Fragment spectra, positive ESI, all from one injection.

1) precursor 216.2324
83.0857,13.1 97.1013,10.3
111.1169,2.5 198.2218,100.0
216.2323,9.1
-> Tentatively the lipid SPB 13:0;O (C13H29NO, [M+H]+). Confidence 0.59. RT 8.0 min.
Assigned peaks: 216.2323 C13H30NO+ precursor | 198.2218 C13H28N+ | 97.1013 C7H13+ | 83.0857 C6H11+

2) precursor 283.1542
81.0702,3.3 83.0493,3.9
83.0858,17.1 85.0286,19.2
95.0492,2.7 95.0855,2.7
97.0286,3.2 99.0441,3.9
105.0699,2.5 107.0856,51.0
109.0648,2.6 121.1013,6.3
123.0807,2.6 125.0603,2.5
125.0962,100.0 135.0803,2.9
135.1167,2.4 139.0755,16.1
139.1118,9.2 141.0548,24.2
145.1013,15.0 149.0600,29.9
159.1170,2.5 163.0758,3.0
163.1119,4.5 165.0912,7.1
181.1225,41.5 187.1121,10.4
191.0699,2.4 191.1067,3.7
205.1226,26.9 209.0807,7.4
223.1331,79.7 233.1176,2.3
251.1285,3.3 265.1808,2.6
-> C15H23O5+; most likely C15H22O5 as [M+H]+. No structure assigned. Confidence 0.89. RT 7.9 min.
Assigned peaks: 223.1331 C13H19O3+ | 209.0807 C11H13O4+ | 205.1226 C13H17O2+ | 187.1121 C13H15O+ | 181.1225 C11H17O2+ | 165.0912 C10H13O2+ | 163.1119 C11H15O+ | 149.0600 C9H9O2+ | 145.1013 C11H13+ | 141.0548 C7H9O3+ | 139.1118 C9H15O+ | 139.0755 C8H11O2+ | 125.0962 C8H13O+ | 121.1013 C9H13+ | 107.0856 C8H11+ | 85.0286 C4H5O2+ | 83.0858 C6H11+

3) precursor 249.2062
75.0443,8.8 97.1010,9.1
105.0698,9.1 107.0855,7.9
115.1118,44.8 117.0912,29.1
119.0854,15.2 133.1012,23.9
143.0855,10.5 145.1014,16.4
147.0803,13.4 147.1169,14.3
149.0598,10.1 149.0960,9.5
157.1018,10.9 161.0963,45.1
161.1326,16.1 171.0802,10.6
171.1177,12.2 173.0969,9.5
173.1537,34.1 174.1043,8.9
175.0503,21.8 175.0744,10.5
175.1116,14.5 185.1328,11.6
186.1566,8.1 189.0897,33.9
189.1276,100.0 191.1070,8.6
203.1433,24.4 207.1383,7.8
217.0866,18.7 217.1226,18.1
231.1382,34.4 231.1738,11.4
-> Ion formula probably C13H29O4+. This scan alone may not settle the call. Much of the strong signal is not assigned to this ion. RT 8.0 min.

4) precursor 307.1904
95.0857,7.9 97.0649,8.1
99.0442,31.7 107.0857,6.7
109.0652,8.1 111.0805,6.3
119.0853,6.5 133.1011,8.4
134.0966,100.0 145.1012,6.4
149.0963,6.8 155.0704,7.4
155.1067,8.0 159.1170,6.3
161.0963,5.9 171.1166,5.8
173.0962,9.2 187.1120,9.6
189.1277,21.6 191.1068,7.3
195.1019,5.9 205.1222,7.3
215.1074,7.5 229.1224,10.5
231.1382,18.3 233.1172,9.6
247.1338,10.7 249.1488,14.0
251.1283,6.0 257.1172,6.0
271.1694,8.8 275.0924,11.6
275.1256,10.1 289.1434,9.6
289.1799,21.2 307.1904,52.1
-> Composition C18H27O4+; not identified further. Confidence 0.99. RT 7.9 min.
Assigned peaks: 307.1904 C18H27O4+ precursor | 289.1799 C18H25O3+ | 271.1694 C18H23O2+ | 251.1283 C14H19O4+ | 249.1488 C15H21O3+ | 247.1338 C15H19O3+ | 233.1172 C14H17O3+ | 231.1382 C15H19O2+ | 229.1224 C15H17O2+ | 205.1222 C13H17O2+ | 195.1019 C11H15O3+ | 191.1068 C12H15O2+ | 189.1277 C13H17O+ | 187.1120 C13H15O+ | 173.0962 C12H13O+ | 171.1166 C13H15+ | 161.0963 C11H13O+ | 159.1170 C12H15+ | 155.1067 C9H15O2+ | 155.0704 C8H11O3+ | 149.0963 C10H13O+ | 145.1012 C11H13+ | 133.1011 C10H13+ | 119.0853 C9H11+ | 111.0805 C7H11O+ | 109.0652 C7H9O+ | 107.0857 C8H11+ | 99.0442 C5H7O2+ | 97.0649 C6H9O+ | 95.0857 C7H11+

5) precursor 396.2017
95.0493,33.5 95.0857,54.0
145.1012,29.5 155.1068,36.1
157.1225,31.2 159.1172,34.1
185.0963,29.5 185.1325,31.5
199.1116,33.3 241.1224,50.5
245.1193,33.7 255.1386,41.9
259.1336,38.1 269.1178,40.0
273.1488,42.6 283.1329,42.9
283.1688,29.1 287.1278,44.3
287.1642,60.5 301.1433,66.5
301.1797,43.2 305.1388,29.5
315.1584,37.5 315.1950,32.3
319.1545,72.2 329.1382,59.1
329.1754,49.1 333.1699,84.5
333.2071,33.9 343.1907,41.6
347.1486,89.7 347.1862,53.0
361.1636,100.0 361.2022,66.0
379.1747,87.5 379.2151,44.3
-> Composition C20H30NO7+; not identified further. Confidence 1.00. RT 8.1 min.
Assigned peaks: 379.1747 C20H27O7+ | 347.1486 C19H23O6+ | 333.1699 C19H25O5+ | 329.1382 C19H21O5+ | 319.1545 C18H23O5+ | 315.1584 C19H23O4+ | 305.1388 C17H21O5+ | 301.1797 C19H25O3+ | 301.1433 C18H21O4+ | 287.1642 C18H23O3+ | 287.1278 C17H19O4+ | 283.1688 C19H23O2+ | 283.1329 C18H19O3+ | 273.1488 C17H21O3+ | 269.1178 C17H17O3+ | 259.1336 C16H19O3+ | 255.1386 C17H19O2+ | 245.1193 C18H15N+• | 199.1116 C14H15O+ | 185.1325 C14H17+ | 185.0963 C13H13O+ | 159.1172 C12H15+ | 157.1225 C9H17O2+ | 155.1068 C9H15O2+ | 145.1012 C11H13+ | 95.0857 C7H11+ | 95.0493 C6H7O+

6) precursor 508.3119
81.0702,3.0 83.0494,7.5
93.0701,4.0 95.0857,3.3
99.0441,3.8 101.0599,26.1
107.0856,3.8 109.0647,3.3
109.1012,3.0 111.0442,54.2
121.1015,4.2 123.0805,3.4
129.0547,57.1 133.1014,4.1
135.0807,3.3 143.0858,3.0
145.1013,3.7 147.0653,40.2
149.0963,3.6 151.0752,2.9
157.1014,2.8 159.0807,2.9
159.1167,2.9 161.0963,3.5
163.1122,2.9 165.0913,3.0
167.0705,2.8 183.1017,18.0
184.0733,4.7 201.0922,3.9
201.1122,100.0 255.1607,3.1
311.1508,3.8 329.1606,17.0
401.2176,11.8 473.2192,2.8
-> [M+NH4]+ of C24H42O10, probably O=C(CCCCC(=O)OCCCCOC(=O)CCCCC(=O)OCCCCO)OCCCCO. Likely class: Carboxylic acids and derivatives. Confidence 0.76. RT 8.0 min.
Structure candidates for C24H42O10 [M+NH4]+, most likely first: O=C(CCCCC(=O)OCCCCOC(=O)CCCCC(=O)OCCCCO)OCCCCO 0.76 | not listed 0.24
Assigned peaks: 201.1122 C10H17O4+ | 183.1017 C10H15O3+ | 147.0653 C6H11O4+ | 133.1014 C10H13+ | 129.0547 C6H9O3+ | 121.1015 C9H13+ | 111.0442 C6H7O2+ | 101.0599 C5H9O2+ | 93.0701 C7H9+ | 83.0494 C5H7O+

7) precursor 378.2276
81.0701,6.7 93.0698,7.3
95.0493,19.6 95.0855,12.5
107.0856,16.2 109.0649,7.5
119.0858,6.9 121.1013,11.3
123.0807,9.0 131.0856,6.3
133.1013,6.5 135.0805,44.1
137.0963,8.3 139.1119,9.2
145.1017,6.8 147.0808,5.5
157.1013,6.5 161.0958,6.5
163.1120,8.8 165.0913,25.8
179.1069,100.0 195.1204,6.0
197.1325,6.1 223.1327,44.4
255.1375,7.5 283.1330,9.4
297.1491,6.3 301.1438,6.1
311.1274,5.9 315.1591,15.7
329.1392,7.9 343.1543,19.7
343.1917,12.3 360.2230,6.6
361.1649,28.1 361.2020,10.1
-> [M+NH4]+ of C21H28O5; a weak lead is CC(C)(c1ccc(OCCO)cc1)c1ccc(OCCOCCO)cc1 or something close to it. Likely class: Benzene and substituted derivatives. Confidence 0.50. RT 8.1 min.
Structure candidates for C21H28O5 [M+NH4]+, most likely first: CC(C)(c1ccc(OCCO)cc1)c1ccc(OCCOCCO)cc1 0.24 | not listed 0.76
Assigned peaks: 361.2020 C21H29O5+ | 343.1917 C21H27O4+ | 315.1591 C19H23O4+ | 301.1438 C18H21O4+ | 297.1491 C19H21O3+ | 283.1330 C18H19O3+ | 223.1327 C13H19O3+ | 197.1325 C15H17+ | 179.1069 C11H15O2+ | 165.0913 C10H13O2+ | 163.1120 C11H15O+ | 161.0958 C11H13O+ | 157.1013 C12H13+ | 147.0808 C10H11O+ | 145.1017 C11H13+ | 139.1119 C9H15O+ | 137.0963 C9H13O+ | 135.0805 C9H11O+ | 133.1013 C10H13+ | 131.0856 C10H11+ | 123.0807 C8H11O+ | 121.1013 C9H13+ | 119.0858 C9H11+ | 109.0649 C7H9O+ | 107.0856 C8H11+ | 95.0855 C7H11+ | 95.0493 C6H7O+ | 93.0698 C7H9+ | 81.0701 C6H9+

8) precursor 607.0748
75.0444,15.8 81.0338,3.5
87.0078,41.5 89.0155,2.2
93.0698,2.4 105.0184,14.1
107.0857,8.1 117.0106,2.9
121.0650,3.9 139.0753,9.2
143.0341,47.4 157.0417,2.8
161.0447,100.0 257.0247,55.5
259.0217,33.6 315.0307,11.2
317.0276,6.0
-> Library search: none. Formula: undetermined. Low-mass fragments fit 161.0447 C6H9O5+, 143.0341 C6H7O4+, 107.0857 C8H11+, 105.0184 C3H5O4+, 87.0078 C3H3O3+, 75.0444 C3H7O2+. RT 7.8 min.

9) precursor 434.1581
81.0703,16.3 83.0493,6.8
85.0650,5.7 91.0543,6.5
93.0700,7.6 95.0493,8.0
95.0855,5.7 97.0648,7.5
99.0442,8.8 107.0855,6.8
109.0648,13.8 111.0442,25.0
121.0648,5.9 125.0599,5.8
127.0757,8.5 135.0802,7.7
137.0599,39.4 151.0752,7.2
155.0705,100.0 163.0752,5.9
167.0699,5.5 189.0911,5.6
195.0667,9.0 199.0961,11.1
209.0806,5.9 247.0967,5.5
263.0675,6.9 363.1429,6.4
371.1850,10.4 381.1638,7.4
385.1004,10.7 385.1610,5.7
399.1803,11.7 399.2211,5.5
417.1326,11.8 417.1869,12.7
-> C19H29ClNO8+; most likely C19H25ClO8 as [M+NH4]+. No structure assigned. Confidence 0.87. RT 7.8 min.
Assigned peaks: 417.1326 C19H26ClO8+ | 263.0675 C11H16ClO5+ | 209.0806 C11H13O4+ | 199.0961 C10H15O4+ | 189.0911 C12H13O2+ | 167.0699 C9H11O3+ | 163.0752 C10H11O2+ | 155.0705 C8H11O3+ | 151.0752 C9H11O2+ | 137.0599 C8H9O2+ | 135.0802 C9H11O+ | 127.0757 C7H11O2+ | 125.0599 C7H9O2+ | 121.0648 C8H9O+ | 111.0442 C6H7O2+ | 109.0648 C7H9O+ | 107.0855 C8H11+ | 99.0442 C5H7O2+ | 97.0648 C6H9O+ | 95.0855 C7H11+ | 95.0493 C6H7O+ | 93.0700 C7H9+ | 91.0543 C7H7+ | 85.0650 C5H9O+ | 83.0493 C5H7O+ | 81.0703 C6H9+

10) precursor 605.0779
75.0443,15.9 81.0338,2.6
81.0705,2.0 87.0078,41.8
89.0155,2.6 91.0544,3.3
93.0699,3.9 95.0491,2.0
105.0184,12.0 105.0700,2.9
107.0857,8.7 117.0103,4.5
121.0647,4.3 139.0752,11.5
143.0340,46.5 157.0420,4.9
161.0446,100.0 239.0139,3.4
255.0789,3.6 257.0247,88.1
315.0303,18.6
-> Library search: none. Formula candidates: C18H27N2O17P2+ (98% of fragment height). Top candidate: [M+H]+ of C18H26N2O17P2. If C18H27N2O17P2+: assigned ions: 161.0446 C6H9O5+, 143.0340 C6H7O4+, 139.0752 C8H11O2+, 121.0647 C8H9O+, 107.0857 C8H11+, 105.0184 C3H5O4+, 87.0078 C3H3O3+, 75.0443 C3H7O2+. RT 7.8 min.

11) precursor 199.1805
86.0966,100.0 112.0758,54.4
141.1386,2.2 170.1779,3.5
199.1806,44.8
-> C11H23N2O+; most likely C11H22N2O as [M+H]+. No structure assigned. Confidence 0.72. RT 7.8 min.
Assigned peaks: 199.1806 C11H23N2O+ precursor | 112.0758 C6H10NO+ | 86.0966 C5H12N+

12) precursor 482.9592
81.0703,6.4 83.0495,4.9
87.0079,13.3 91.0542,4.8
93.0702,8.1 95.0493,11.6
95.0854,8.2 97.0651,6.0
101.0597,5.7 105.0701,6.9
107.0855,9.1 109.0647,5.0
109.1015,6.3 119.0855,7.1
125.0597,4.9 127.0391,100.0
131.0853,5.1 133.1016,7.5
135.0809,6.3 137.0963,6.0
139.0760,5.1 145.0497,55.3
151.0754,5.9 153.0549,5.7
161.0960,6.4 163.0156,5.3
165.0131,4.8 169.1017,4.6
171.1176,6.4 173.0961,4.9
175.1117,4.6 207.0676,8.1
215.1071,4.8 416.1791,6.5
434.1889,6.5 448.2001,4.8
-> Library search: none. Formula: undetermined. Low-mass fragments fit 153.0549 C8H9O3+, 151.0754 C9H11O2+, 145.0497 C6H9O4+, 137.0963 C9H13O+, 135.0809 C9H11O+, 133.1016 C10H13+, 131.0853 C10H11+, 127.0391 C6H7O3+, 119.0855 C9H11+, 109.1015 C8H13+, 107.0855 C8H11+, 105.0701 C8H9+, 101.0597 C5H9O2+, 97.0651 C6H9O+, 95.0854 C7H11+, 95.0493 C6H7O+, 93.0702 C7H9+, 87.0079 C3H3O3+, 81.0703 C6H9+. RT 7.8 min.

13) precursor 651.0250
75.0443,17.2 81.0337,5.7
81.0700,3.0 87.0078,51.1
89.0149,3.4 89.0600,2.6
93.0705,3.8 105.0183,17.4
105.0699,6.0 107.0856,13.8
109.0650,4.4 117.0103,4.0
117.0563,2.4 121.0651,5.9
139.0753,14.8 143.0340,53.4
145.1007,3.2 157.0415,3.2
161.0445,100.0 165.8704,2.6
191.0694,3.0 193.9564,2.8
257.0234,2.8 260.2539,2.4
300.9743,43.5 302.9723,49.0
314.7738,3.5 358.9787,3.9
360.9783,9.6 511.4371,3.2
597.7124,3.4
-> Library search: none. Formula: undetermined. Low-mass fragments fit 161.0445 C6H9O5+, 143.0340 C6H7O4+, 121.0651 C8H9O+, 107.0856 C8H11+, 105.0699 C8H9+, 105.0183 C3H5O4+, 87.0078 C3H3O3+, 81.0337 C5H5O+, 75.0443 C3H7O2+. RT 7.9 min.

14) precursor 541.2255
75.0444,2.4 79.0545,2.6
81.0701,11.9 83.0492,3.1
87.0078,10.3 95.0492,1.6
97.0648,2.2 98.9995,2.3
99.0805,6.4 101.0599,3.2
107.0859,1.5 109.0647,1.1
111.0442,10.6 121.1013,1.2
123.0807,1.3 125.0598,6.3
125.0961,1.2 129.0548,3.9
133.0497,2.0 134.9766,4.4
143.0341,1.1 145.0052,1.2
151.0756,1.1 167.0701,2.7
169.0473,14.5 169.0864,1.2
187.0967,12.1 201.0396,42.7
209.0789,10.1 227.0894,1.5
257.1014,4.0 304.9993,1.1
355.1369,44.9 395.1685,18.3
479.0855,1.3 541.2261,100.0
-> C24H38NaO12+; most likely C24H38O12 as [M+Na]+. No structure assigned. Confidence 0.87. RT 8.1 min.
Assigned peaks: 541.2261 C24H38NaO12+ precursor | 395.1685 C18H28NaO8+ | 355.1369 C15H24NaO8+ | 257.1014 C12H17O6+ | 209.0789 C9H14NaO4+ | 201.0396 C8H9O6+ | 187.0967 C9H15O4+ | 169.0473 C6H10NaO4+ | 167.0701 C9H11O3+ | 133.0497 C5H9O4+ | 129.0548 C6H9O3+ | 125.0598 C7H9O2+ | 111.0442 C6H7O2+ | 101.0599 C5H9O2+ | 99.0805 C6H11O+ | 97.0648 C6H9O+ | 87.0078 C3H3O3+ | 83.0492 C5H7O+ | 81.0701 C6H9+ | 79.0545 C6H7+ | 75.0444 C3H7O2+

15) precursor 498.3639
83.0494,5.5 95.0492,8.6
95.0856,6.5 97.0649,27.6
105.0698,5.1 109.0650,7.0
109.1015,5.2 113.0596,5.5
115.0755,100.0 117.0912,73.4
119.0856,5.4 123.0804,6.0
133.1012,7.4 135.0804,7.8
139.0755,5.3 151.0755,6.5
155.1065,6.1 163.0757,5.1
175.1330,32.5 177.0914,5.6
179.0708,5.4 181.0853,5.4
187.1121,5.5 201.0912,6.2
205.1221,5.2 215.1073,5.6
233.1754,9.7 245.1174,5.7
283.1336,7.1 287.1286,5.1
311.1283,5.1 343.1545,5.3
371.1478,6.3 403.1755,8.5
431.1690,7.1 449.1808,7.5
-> C24H52NO9+; most likely C24H48O9 as [M+NH4]+. No structure assigned. Confidence 0.87. RT 7.9 min.
Assigned peaks: 245.1174 C15H17O3+ | 233.1754 C12H25O4+ | 215.1073 C14H15O2+ | 205.1221 C13H17O2+ | 201.0912 C13H13O2+ | 187.1121 C13H15O+ | 181.0853 C10H13O3+ | 179.0708 C10H11O3+ | 177.0914 C11H13O2+ | 175.1330 C9H19O3+ | 163.0757 C10H11O2+ | 155.1065 C9H15O2+ | 151.0755 C9H11O2+ | 139.0755 C8H11O2+ | 135.0804 C9H11O+ | 133.1012 C10H13+ | 123.0804 C8H11O+ | 119.0856 C9H11+ | 117.0912 C6H13O2+ | 115.0755 C6H11O2+ | 113.0596 C6H9O2+ | 109.1015 C8H13+ | 109.0650 C7H9O+ | 105.0698 C8H9+ | 97.0649 C6H9O+ | 95.0856 C7H11+ | 95.0492 C6H7O+ | 83.0494 C5H7O+

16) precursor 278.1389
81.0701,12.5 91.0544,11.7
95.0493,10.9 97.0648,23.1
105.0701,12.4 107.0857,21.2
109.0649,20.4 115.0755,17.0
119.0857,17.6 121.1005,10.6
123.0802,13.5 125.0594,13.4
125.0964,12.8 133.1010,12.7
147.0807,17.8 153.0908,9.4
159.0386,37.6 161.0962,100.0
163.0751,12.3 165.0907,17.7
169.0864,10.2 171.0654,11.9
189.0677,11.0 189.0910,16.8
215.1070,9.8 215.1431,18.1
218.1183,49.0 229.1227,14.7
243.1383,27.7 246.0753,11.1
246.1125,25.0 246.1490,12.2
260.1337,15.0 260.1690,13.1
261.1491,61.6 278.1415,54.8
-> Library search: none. Formula: undetermined. Losses from the precursor: CH4O to 246.1125, C2H4O2 to 218.1183. Low-mass fragments fit 171.0654 C8H11O4+, 169.0864 C9H13O3+, 133.1010 C10H13+, 125.0964 C8H13O+, 125.0594 C7H9O2+, 123.0802 C8H11O+, 119.0857 C9H11+, 115.0755 C6H11O2+, 109.0649 C7H9O+, 107.0857 C8H11+, 105.0701 C8H9+, 97.0648 C6H9O+, 95.0493 C6H7O+, 91.0544 C7H7+, 81.0701 C6H9+. RT 8.0 min.

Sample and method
Source given for the study: Ocean Environmental Samples
Instrument: Q Exactive
Sample: method: Q Exactive LC-MS
Dataset: 220420 PlumesBlooms EnvMetabOrbi
Accession: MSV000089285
